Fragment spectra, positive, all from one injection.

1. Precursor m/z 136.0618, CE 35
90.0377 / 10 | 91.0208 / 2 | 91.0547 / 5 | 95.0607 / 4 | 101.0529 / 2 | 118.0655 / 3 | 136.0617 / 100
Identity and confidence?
Best ion formula, uncertain: C5H6N5+. The spectrum may be mixed. Retention time: 63 s.

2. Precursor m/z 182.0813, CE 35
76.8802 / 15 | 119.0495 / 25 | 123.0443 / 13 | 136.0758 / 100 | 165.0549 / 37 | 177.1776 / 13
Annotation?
Likely Tyrosine, NC(Cc1ccc(O)cc1)C(=O)O or a close isomer (C9H11NO3, [M+H]+). Confidence 0.70. The spectrum may be mixed. Retention time: 63 s.
Peak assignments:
119.0495 C8H7O+ (CH5NO2 lost)
123.0443 C7H7O2+ (C2H5NO lost)
136.0758 C8H10NO+ (CH2O2 lost)
165.0549 C9H9O3+ (NH3 lost)
Candidates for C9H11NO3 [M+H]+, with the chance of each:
Tyrosine, NC(Cc1ccc(O)cc1)C(=O)O, p=0.44
not listed, p=0.56

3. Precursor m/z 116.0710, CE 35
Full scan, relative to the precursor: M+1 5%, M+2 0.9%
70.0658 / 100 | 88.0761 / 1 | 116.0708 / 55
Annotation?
Likely formula C5H9NO2 ([M+H]+, ion C5H10NO2+). Class: Carboxylic acids and derivatives. Confidence 0.88. Retention time: 69 s.
Peak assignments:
70.0658 C4H8N+ (CH2O2 lost)
116.0708 C5H10NO2+ (precursor)
Candidates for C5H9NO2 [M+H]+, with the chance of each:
Proline, O=C(O)C1CCCN1, p=0.46
not listed, p=0.54

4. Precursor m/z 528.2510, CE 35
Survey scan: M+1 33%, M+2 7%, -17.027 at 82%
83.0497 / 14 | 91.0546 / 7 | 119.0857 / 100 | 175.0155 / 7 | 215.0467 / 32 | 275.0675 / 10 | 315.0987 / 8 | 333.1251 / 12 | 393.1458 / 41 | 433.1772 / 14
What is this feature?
Best ion formula, uncertain: C29H39NO6P+. Confidence 0.75. Retention time: 97 s.
Peak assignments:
83.0497 C5H7O+
91.0546 C7H7+
119.0857 C9H11+
175.0155 C6H8O4P+
215.0467 C9H12O4P+
275.0675 C11H16O6P+
315.0987 C14H20O6P+
333.1251 C18H22O4P+
393.1458 C20H26O6P+
433.1772 C23H30O6P+ (C6H9N lost)

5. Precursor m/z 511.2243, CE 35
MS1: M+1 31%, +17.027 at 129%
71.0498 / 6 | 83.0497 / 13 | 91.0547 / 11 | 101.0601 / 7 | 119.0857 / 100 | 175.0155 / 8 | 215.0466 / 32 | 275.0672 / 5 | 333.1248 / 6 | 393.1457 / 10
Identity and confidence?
Best ion formula, uncertain: C29H36O6P+. Confidence 0.78. Retention time: 99 s.
Peak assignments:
71.0498 C4H7O+
83.0497 C5H7O+
91.0547 C7H7+
101.0601 C5H9O2+
119.0857 C9H11+
175.0155 C6H8O4P+
215.0466 C9H12O4P+
275.0672 C11H16O6P+
333.1248 C18H22O4P+
393.1457 C20H26O6P+
Candidates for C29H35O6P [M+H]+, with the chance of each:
CC(C)(c1ccccc1)c1ccc(OP2(=O)OCC(CO)(CO)CO2)c(C(C)(C)c2ccccc2)c1 (in silico), p=0.10
not listed, p=0.90

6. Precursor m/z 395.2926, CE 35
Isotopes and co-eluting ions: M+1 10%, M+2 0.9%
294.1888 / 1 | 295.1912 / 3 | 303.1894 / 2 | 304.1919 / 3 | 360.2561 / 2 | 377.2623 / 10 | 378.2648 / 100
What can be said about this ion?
Best ion formula, uncertain: C21H37N4O3+. What was isolated is the M+2 isotope of that ion. Retention time: 105 s.

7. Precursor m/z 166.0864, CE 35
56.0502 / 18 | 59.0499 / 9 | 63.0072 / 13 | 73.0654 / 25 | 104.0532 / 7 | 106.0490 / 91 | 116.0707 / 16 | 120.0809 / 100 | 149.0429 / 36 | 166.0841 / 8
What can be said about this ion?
Likely formula C9H11NO2 ([M+H]+, ion C9H12NO2+). Confidence 0.81. The spectrum may be mixed. Retention time: 111 s.
Peak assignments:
56.0502 C3H6N+
59.0499 C3H7O+
73.0654 C4H9O+ (C5H3NO lost)
116.0707 C5H10NO2+ (C4H2 lost)
120.0809 C8H10N+ (CH2O2 lost)
Candidates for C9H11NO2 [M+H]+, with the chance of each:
Phenylalanine, NC(Cc1ccccc1)C(=O)O, p=0.14
not listed, p=0.86

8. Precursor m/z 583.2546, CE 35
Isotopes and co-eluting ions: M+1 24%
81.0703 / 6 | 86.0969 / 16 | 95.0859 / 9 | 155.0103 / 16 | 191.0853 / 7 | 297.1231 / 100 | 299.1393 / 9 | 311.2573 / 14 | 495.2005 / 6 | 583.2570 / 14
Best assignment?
Best ion formula, uncertain: C33H35N4O6+. Confidence 0.54. Retention time: 113 s.
Peak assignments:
81.0703 C6H9+
86.0969 C5H12N+
95.0859 C7H11+
191.0853 C15H11+
297.1231 C17H17N2O3+
299.1393 C17H19N2O3+
495.2005 C29H27N4O4+ (C4H8O2 lost)
583.2570 C33H35N4O6+ (precursor)

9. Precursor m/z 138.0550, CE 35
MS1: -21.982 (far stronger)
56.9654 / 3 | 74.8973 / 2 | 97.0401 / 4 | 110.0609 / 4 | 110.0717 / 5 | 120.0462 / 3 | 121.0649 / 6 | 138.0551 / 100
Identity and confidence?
The ion is C7H8NO2+. Retention time: 117 s.

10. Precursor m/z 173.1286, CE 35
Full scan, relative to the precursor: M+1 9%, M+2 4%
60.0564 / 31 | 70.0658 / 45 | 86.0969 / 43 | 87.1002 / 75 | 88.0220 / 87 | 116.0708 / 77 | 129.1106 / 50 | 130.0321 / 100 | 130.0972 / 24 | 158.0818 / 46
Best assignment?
Best ion formula, uncertain: C8H17N2O2+. Another ion of the same compound would help confirm this. Some main peaks are unassigned, so the spectrum may be mixed. Retention time: 120 s.

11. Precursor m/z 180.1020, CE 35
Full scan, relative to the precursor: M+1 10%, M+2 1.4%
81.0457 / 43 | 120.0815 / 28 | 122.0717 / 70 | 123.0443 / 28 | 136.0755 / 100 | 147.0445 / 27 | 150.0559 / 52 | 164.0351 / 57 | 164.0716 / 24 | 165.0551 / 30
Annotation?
The ion is C10H14NO2+. Retention time: 120 s.

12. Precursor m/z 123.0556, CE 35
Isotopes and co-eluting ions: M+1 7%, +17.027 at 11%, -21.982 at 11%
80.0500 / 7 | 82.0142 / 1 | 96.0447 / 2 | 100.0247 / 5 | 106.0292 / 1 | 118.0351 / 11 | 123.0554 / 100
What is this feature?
The ion is C6H7N2O+. Retention time: 123 s.

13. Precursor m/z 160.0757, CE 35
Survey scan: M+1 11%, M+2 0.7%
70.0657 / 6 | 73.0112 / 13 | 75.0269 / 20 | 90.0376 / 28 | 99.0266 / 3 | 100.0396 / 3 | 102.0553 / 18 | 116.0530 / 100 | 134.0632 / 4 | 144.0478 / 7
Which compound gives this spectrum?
Best ion formula, uncertain: C10H10NO+. Some main peaks are unassigned, so the spectrum may be mixed. Retention time: 129 s.

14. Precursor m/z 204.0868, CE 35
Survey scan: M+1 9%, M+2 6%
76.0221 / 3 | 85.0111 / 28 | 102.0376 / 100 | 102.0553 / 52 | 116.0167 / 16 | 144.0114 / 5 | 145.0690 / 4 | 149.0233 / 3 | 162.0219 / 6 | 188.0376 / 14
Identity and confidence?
Best ion formula, uncertain: C8H14NO5+. The call may need more than this one scan. Some main peaks are unassigned, so the spectrum may be mixed. Retention time: 129 s.

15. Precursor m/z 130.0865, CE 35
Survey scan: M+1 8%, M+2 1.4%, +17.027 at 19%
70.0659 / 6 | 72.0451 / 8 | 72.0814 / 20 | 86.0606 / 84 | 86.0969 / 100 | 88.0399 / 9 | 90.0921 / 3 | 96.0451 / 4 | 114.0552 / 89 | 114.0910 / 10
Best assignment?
Likely formula C6H11NO2 ([M+H]+, ion C6H12NO2+). Confidence 0.75. Retention time: 135 s.
Peak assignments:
70.0659 C4H8N+ (C2H4O2 lost)
72.0451 C3H6NO+ (C3H6O lost)
72.0814 C4H10N+ (C2H2O2 lost)
86.0606 C4H8NO+ (C2H4O lost)
86.0969 C5H12N+ (CO2 lost)
88.0399 C3H6NO2+ (C3H6 lost)
96.0451 C5H6NO+ (CH6O lost)
114.0552 C5H8NO2+ (CH4 lost)

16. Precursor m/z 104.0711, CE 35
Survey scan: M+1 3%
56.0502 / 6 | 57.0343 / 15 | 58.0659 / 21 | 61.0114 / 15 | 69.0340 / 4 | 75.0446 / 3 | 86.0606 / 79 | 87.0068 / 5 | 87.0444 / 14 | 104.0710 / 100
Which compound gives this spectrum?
Tentatively 3-aminoisobutanoic acid, CC(CN)C(=O)O or a related isomer (C4H9NO2, [M+H]+). Confidence 0.68. Retention time: 139 s.
Peak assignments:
56.0502 C3H6N+ (CH4O2 lost)
57.0343 C3H5O+ (CH5NO lost)
58.0659 C3H8N+ (CH2O2 lost)
69.0340 C4H5O+ (H2O + NH3 lost)
75.0446 C3H7O2+ (CH3N lost)
86.0606 C4H8NO+ (H2O lost)
87.0444 C4H7O2+ (NH3 lost)
104.0710 C4H10NO2+ (precursor)
Candidates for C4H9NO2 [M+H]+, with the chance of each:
3-aminoisobutanoic acid, CC(CN)C(=O)O, p=0.39
not listed, p=0.61

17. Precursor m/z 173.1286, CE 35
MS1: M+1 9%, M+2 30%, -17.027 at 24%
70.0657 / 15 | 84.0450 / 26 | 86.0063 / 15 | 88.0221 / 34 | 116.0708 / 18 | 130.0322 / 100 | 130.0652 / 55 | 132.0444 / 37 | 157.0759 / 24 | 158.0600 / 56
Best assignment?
Best ion formula, uncertain: C8H17N2O2+. Some main peaks are unassigned, so the spectrum may be mixed. Retention time: 142 s.

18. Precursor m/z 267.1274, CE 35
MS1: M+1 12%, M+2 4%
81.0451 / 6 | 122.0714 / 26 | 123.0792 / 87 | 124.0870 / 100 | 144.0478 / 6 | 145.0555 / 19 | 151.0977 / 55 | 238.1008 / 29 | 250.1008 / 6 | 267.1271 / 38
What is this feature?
Best ion formula, uncertain: C12H19N4OS+. Confidence 0.83. Retention time: 142 s.
Peak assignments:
81.0451 C4H5N2+
122.0714 C6H8N3+
123.0792 C6H9N3+•
124.0870 C6H10N3+
144.0478 C6H10NOS+
151.0977 C7H11N4+
238.1008 C11H16N3OS+ (CH3N lost)
250.1008 C12H16N3OS+ (NH3 lost)
267.1271 C12H19N4OS+ (precursor)

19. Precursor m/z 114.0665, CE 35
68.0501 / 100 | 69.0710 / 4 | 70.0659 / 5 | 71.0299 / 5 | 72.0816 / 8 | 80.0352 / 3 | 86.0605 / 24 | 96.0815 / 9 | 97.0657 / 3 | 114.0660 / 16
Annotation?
Likely formula C4H7N3O ([M+H]+, ion C4H8N3O+). The spectrum may be mixed. Retention time: 151 s.

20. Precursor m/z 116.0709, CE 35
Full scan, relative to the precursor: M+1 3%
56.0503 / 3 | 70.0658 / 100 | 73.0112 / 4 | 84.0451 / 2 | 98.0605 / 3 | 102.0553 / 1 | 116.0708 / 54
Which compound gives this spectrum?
Tentatively Proline, O=C(O)C1CCCN1 or a related isomer (C5H9NO2, [M+H]+). Class: Carboxylic acids and derivatives. Confidence 0.62. Retention time: 167 s.
Peak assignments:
70.0658 C4H8N+ (CH2O2 lost)
116.0708 C5H10NO2+ (precursor)
Candidates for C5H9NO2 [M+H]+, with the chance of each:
Proline, O=C(O)C1CCCN1, p=0.45
not listed, p=0.55

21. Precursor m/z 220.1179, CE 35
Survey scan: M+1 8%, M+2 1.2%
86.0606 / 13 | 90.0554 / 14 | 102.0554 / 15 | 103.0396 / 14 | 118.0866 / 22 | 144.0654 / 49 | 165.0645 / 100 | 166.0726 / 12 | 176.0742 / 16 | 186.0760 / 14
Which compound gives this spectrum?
Best ion formula, uncertain: C9H18NO5+. Confidence 0.84. Retention time: 176 s.
Peak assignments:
86.0606 C4H8NO+
90.0554 C3H8NO2+
102.0554 C4H8NO2+
103.0396 C4H7O3+
118.0866 C5H12NO2+
144.0654 C6H10NO3+ (C3H8O2 lost)
186.0760 C8H12NO4+ (CH6O lost)
Candidates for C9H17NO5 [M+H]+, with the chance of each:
pantothenic acid, CC(C)(CO)C(O)C(=O)NCCC(=O)O, p=0.11
COC(=O)C(CO)NC(=O)OC(C)(C)C, p=0.04
not listed, p=0.85

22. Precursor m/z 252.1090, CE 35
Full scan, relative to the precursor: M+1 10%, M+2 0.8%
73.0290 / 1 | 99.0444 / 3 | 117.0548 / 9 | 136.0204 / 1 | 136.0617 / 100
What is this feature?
Tentatively Deoxyadenosine, Nc1ncnc2c1ncn2C1CC(O)C(CO)O1 (C10H13N5O3, [M+H]+). Confidence 0.56. Retention time: 181 s.
Peak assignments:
117.0548 C5H9O3+
136.0617 C5H6N5+
Candidates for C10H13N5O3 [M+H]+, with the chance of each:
Deoxyadenosine, Nc1ncnc2c1ncn2C1CC(O)C(CO)O1, p=0.56
5'-deoxyadenosine, CC1OC(n2cnc3c(N)ncnc32)C(O)C1O, p=0.05
not listed, p=0.39

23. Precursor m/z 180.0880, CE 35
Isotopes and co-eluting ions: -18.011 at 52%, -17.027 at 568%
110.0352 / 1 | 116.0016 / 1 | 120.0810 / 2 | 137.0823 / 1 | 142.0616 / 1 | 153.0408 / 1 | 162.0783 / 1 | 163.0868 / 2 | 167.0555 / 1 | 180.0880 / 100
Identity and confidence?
Best ion formula, uncertain: C7H10N5O+. The call may need more than this one scan. Retention time: 182 s.

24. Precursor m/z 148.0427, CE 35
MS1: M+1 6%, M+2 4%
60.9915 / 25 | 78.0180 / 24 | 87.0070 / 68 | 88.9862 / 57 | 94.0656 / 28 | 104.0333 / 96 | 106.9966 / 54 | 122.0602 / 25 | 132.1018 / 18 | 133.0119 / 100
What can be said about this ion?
Best ion formula, uncertain: C5H10NO2S+. The call may need more than this one scan. Some main peaks are unassigned, so the spectrum may be mixed. Retention time: 184 s.

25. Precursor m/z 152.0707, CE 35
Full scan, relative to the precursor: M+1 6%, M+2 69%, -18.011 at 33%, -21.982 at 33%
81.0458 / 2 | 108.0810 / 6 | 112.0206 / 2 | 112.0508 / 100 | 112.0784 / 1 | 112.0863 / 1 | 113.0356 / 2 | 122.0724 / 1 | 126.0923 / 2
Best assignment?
Best ion formula, uncertain: C8H10NO2+. Retention time: 185 s.

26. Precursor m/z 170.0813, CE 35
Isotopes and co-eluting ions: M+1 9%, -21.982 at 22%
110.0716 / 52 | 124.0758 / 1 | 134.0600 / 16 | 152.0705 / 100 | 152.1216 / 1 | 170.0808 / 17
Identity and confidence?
Likely formula C8H11NO3 ([M+H]+, ion C8H12NO3+). Confidence 0.86. Retention time: 187 s.
Peak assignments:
134.0600 C8H8NO+ (2 H2O lost)
152.0705 C8H10NO2+ (H2O lost)
170.0808 C8H12NO3+ (precursor)
Candidates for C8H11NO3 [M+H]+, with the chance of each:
pyridoxine, Cc1ncc(CO)c(CO)c1O, p=0.38
not listed, p=0.62

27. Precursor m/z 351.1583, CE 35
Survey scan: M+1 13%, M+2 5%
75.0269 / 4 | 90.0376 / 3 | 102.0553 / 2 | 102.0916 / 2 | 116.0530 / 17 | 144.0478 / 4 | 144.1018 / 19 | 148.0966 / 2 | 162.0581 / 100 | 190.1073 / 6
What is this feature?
Ranked ion formulas (unconfirmed): C14H27N2O6S+ (97% of fragment height). The first would be C14H26N2O6S as [M+H]+. Under C14H27N2O6S+: fragment formulas: 190.1073 C8H16NO4+, 162.0581 C6H12NO2S+, 144.1018 C7H14NO2+, 144.0478 C6H10NOS+, 116.0530 C5H10NS+. Retention time: 190 s.

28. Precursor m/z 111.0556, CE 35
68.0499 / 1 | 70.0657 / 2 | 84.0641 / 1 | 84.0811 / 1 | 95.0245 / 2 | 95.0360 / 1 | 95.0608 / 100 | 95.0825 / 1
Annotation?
Small ions: 95.0608 C5H7N2+. Ranked ion formulas (unconfirmed): C5H7N2O+ (74% of fragment height). The first would be C5H6N2O as [M+H]+. Retention time: 193 s.

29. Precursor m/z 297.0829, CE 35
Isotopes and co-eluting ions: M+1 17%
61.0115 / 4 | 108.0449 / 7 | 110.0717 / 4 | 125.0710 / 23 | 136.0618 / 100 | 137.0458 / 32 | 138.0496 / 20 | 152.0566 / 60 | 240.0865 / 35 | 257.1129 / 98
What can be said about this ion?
Small ions: 125.0710 C6H9N2O+, 108.0449 C6H6NO+. Retention time: 208 s.

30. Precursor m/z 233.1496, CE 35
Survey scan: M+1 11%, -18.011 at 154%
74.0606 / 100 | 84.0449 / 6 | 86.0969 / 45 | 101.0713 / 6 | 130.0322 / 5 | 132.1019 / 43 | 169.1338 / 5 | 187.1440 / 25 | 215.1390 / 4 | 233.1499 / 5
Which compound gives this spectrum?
Likely formula C10H20N2O4 ([M+H]+, ion C10H21N2O4+). Class: Carboxylic acids and derivatives. Confidence 0.98. Retention time: 208 s.
Peak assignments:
74.0606 C3H8NO+
84.0449 C4H6NO+
86.0969 C5H12N+
101.0713 C4H9N2O+
132.1019 C6H14NO2+
169.1338 C9H17N2O+ (CH2O2 + H2O lost)
187.1440 C9H19N2O2+ (CH2O2 lost)
233.1499 C10H21N2O4+ (precursor)
Candidates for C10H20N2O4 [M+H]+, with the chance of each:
Threonylleucine, CC(C)CC(NC(=O)C(N)C(C)O)C(=O)O, p=0.30
Thr-Ile, CCC(C)C(NC(=O)C(N)C(C)O)C(=O)O, p=0.10
not listed, p=0.60

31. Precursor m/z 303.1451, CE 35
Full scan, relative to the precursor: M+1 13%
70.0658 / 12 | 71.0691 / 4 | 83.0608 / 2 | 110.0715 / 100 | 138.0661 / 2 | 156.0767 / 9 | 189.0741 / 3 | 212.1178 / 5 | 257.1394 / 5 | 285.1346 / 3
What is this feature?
Tentatively Histidinyl-Phenylalanine, NC(Cc1cnc[nH]1)C(=O)NC(Cc1ccccc1)C(=O)O or a related isomer (C15H18N4O3, [M+H]+). Class: Carboxylic acids and derivatives. Confidence 0.52. Retention time: 214 s.
Peak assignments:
70.0658 C4H8N+
110.0715 C5H8N3+
156.0767 C6H10N3O2+
212.1178 C13H14N3+ (C2H5NO3 lost)
257.1394 C14H17N4O+ (CH2O2 lost)
Candidates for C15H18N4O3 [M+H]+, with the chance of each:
Histidinyl-Phenylalanine, NC(Cc1cnc[nH]1)C(=O)NC(Cc1ccccc1)C(=O)O, p=0.34
Phe-his, NC(Cc1ccccc1)C(=O)NC(Cc1cnc[nH]1)C(=O)O, p=0.05
not listed, p=0.61

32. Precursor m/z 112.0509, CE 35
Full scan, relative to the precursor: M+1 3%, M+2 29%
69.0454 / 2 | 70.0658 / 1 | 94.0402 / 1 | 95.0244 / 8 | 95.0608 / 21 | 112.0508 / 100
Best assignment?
The ion is C4H6N3O+. Retention time: 220 s.

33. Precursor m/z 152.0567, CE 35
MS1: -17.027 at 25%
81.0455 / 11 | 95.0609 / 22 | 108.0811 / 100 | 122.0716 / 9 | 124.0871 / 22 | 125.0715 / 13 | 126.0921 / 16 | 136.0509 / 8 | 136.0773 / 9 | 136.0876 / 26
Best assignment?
Small ions: 95.0609 C5H7N2+, 81.0455 C4H5N2+. Retention time: 220 s.

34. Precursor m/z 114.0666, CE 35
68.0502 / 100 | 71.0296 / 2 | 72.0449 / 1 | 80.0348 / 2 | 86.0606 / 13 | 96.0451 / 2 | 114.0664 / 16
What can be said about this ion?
Likely formula C4H7N3O ([M+H]+, ion C4H8N3O+). The spectrum may be mixed. Retention time: 223 s.

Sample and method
Sample origin: Saccharomyces cerevisiae
Acquired on: Thermo Q Exactive Orbitrap
Extract: 80% methanol
Medium: yeast Synthetic Complete Medium
Material: yeast cells
Genotype: histone H3 H113N mutant
Data set: A pathogenic role for histone H3 copper reductase activity in a yeast model of Friedreich’s Ataxia
Accession: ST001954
